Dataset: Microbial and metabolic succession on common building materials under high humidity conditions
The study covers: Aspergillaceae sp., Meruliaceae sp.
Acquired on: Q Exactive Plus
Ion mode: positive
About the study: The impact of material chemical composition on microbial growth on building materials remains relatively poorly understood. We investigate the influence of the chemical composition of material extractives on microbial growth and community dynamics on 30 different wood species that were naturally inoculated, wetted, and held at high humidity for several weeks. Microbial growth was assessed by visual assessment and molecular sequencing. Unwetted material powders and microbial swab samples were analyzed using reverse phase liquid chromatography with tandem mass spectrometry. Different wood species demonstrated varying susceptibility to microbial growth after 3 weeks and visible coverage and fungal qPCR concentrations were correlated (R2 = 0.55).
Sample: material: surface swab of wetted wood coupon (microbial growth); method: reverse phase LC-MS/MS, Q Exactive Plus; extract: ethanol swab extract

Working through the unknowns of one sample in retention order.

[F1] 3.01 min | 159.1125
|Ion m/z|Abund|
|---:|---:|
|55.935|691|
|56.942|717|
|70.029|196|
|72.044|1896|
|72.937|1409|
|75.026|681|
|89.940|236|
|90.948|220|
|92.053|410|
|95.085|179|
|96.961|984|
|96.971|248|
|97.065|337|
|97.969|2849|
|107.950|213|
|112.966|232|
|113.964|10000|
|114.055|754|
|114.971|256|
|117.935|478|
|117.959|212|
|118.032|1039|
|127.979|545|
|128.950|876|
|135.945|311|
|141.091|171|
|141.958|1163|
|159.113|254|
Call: Tentative composition C7H15N2O2+. The call may need more than this one scan. Much of the strong signal is not assigned to this ion.

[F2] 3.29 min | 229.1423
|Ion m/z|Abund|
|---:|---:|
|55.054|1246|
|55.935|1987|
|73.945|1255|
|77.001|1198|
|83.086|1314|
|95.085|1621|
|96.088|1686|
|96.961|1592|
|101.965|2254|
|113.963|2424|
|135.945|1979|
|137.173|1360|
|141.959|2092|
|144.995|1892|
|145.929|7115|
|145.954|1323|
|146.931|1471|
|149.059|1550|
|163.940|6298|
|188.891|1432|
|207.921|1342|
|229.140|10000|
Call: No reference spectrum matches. No confident formula. By mass alone: 95.085 C7H11+, 83.086 C6H11+, 55.054 C4H7+.

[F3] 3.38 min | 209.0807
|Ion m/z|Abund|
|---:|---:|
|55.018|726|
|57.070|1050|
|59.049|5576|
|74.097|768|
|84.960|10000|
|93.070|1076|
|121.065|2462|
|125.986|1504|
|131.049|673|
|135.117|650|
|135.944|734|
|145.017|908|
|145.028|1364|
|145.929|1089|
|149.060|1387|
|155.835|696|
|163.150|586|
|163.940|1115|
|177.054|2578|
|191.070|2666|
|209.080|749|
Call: The ion is C11H13O4+. Confidence 1.00.
Peaks: 209.080 C11H13O4+ (precursor); 191.070 C11H11O3+; 177.054 C10H9O3+; 149.060 C9H9O2+; 145.028 C9H5O2+; 131.049 C9H7O+; 121.065 C8H9O+; 93.070 C7H9+; 59.049 C3H7O+; 57.070 C4H9+; 55.018 C3H3O+
Possible structures for C11H12O4 [M+H]+ (probability): Sinapaldehyde, COc1cc(C=CC=O)cc(OC)c1O (19%); Methyl ferulate, COC(=O)C=Cc1ccc(O)c(OC)c1 (6%); something else (75%)
